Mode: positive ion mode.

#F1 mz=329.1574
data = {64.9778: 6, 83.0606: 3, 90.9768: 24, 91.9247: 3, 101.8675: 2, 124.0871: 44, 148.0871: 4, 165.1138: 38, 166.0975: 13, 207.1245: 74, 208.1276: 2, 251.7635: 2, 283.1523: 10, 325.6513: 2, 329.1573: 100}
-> Precursor loses CH2O2 to 283.1523. Tentative composition C14H26NaO7+. This ion alone may not settle the call. Estimated probability 0.59. tR 6.2 min.

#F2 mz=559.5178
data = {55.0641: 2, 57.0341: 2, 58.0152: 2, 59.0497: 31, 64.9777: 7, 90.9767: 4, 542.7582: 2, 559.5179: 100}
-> Tentatively N-[2-(hexadecanoylamino)ethyl]hexadecanamide, CCCCCCCCCCCCCCCC(=O)NCCNC(=O)CCCCCCCCCCCCCCC or a related isomer (C34H68N2O2, [M+Na]+). Class: Fatty Acyls. This ion alone may not settle the call. Estimated probability 0.62. tR 6.3 min.

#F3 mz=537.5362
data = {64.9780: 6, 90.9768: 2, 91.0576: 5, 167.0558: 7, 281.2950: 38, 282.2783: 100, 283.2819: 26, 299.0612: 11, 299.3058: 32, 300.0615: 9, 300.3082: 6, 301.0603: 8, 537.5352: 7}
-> Tentatively N-[2-(hexadecanoylamino)ethyl]hexadecanamide, CCCCCCCCCCCCCCCC(=O)NCCNC(=O)CCCCCCCCCCCCCCC or a related isomer (C34H68N2O2, [M+H]+). Class: Fatty Acyls. This scan alone may not settle the call. Estimated probability 0.68. tR 6.4 min.
Chance of each structure for C34H68N2O2 [M+H]+: N-[2-(hexadecanoylamino)ethyl]hexadecanamide, CCCCCCCCCCCCCCCC(=O)NCCNC(=O)CCCCCCCCCCCCCCC, p=0.68 | 2-hexyl-N-[2-(2-hexyldecanoylamino)ethyl]decanamide, CCCCCCCCC(CCCCCC)C(=O)NCCNC(=O)C(CCCCCC)CCCCCCCC, p=0.04 | none of these, p=0.28

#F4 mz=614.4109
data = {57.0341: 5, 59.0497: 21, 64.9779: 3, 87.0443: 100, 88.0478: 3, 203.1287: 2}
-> Assigned ions: 87.0443 C4H7O2+, 59.0497 C3H7O+, 57.0341 C3H5O+. Tentative composition C29H60NO12+. Estimated probability 0.52. tR 6.4 min.

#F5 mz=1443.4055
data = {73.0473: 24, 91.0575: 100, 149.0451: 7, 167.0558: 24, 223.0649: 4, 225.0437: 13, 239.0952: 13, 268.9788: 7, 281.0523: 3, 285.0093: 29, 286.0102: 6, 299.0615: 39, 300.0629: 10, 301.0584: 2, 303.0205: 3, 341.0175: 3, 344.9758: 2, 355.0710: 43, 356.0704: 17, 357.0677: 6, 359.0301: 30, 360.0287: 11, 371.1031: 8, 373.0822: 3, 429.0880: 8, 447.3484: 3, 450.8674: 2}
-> Reads as siloxane background ion. Estimated probability 0.95. tR 6.4 min.

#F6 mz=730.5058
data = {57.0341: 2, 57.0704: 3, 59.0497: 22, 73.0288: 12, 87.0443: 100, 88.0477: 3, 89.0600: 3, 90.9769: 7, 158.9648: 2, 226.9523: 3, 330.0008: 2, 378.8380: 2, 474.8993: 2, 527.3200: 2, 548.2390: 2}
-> Small ions: 87.0443 C4H7O2+, 73.0288 C3H5O2+, 59.0497 C3H7O+. tR 6.4 min.

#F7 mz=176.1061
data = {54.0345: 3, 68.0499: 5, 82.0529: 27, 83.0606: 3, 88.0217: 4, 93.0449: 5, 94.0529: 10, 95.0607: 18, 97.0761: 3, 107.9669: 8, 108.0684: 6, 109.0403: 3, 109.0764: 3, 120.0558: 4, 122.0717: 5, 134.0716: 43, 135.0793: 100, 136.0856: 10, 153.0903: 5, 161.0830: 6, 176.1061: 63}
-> Tentative composition C9H15NNaO+. This ion alone may not settle the call. Estimated probability 0.86. tR 6.5 min.

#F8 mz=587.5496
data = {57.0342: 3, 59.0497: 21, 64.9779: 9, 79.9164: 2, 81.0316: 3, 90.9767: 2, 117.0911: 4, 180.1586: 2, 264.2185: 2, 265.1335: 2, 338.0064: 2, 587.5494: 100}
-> Tentatively N-[2-(hexadecanoylamino)ethyl]octadecanamide, CCCCCCCCCCCCCCCCCC(=O)NCCNC(=O)CCCCCCCCCCCCCCC or a related isomer (C36H72N2O2, [M+Na]+). This ion alone may not settle the call. Estimated probability 0.59. tR 6.5 min.

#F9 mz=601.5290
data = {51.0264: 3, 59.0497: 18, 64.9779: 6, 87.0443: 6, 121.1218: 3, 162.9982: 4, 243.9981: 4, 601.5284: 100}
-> Small ions: 87.0443 C4H7O2+, 59.0497 C3H7O+. Formula candidates: C36H74O4P+ (55% of fragment height). tR 6.5 min.

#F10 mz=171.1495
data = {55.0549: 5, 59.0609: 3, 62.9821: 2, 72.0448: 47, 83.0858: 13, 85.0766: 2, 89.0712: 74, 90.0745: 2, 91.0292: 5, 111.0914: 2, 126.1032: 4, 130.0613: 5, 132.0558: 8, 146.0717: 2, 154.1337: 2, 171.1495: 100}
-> Ion C9H19N2O+, likely [M+H]+ of C9H18N2O; structure open. Estimated probability 0.88. tR 6.5 min.
Chance of each structure for C9H18N2O [M+H]+: 3-Cyclohexyl-1,1-dimethylurea, CN(C)C(=O)NC1CCCCC1, p=0.27 | none of these, p=0.73

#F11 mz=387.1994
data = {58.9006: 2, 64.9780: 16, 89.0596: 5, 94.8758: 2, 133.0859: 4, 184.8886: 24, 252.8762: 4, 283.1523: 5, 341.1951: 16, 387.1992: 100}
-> Precursor loses CH2O2 to 341.1951. Composition C17H32NaO8+; not identified further. This ion alone may not settle the call. tR 6.6 min.

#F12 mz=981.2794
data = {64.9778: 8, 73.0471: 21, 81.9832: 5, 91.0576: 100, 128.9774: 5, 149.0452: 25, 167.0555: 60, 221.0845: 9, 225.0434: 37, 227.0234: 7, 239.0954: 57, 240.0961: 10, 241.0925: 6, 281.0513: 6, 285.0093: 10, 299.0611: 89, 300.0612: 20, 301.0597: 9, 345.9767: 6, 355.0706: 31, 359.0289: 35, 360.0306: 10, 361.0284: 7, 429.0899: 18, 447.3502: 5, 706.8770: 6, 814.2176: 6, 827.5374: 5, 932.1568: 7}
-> Reads as siloxane background ion. Estimated probability 0.95. tR 6.7 min.

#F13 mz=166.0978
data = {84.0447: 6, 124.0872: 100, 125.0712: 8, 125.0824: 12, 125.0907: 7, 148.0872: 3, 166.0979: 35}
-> Precursor loses C2H2O to 124.0872. Ion C8H12N3O+, likely [M+H]+ of C8H11N3O; structure open. Estimated probability 0.89. tR 6.7 min.
Chance of each structure for C8H11N3O [M+H]+: N-(2,5-dimethylpyrimidin-4-yl)acetamide, CC(=O)Nc1nc(C)ncc1C (in silico), p=0.09 | CC(=O)Nc1cnc(C)nc1C (in silico), p=0.04 | CC(=O)Nc1nc(C)cnc1C (in silico), p=0.04 | none of these, p=0.83

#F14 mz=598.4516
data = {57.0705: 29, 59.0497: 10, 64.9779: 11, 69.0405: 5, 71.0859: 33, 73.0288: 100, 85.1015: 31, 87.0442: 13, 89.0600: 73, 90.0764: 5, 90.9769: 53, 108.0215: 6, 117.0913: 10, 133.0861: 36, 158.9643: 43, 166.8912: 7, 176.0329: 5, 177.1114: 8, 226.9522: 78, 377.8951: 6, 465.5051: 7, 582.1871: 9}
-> Small ions: 89.0600 C4H9O2+, 85.1015 C6H13+, 73.0288 C3H5O2+, 71.0859 C5H11+, 57.0705 C4H9+. Possible markers: 89.0600 (polyethylene glycol unit). tR 6.7 min.

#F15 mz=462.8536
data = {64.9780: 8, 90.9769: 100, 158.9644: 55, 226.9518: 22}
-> Probably not a sample metabolite as such: salt cluster ion, C4H8O10Cl2Na6K+. Estimated probability 0.87. tR 6.7 min.

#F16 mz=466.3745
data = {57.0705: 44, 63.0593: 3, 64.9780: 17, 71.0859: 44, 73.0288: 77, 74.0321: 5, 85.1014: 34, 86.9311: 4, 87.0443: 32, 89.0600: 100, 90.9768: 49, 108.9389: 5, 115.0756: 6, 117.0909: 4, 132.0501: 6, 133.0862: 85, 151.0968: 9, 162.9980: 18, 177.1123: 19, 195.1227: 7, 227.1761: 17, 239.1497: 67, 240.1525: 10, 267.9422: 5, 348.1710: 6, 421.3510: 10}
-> Ion C24H52NO7+, likely [M+NH4]+ of C24H48O7; structure open. Class: Carboxylic acids and derivatives. Estimated probability 0.87. tR 6.7 min.
Chance of each structure for C24H48O7 [M+NH4]+: CCCCCCCCCCCCCC(=O)OCCOCCOCCOCCOCCO, p=0.07 | CCCCCCCCCCCCCOCCOCCOCCOCCOCCOC=O (in silico), p=0.07 | CCCCCCCCCCCCOCCOCCOCCOCCOCCOC(C)=O, p=0.04 | none of these, p=0.82

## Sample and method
Mass spectrometer: Q Exactive
Sample metadata: run type: blank; method: C18 RP UHPLC, positive LC-MS/MS, Q Exactive
Data set: Kulomo-related molecule 94NPD1
Tags: kulomo, metabolite
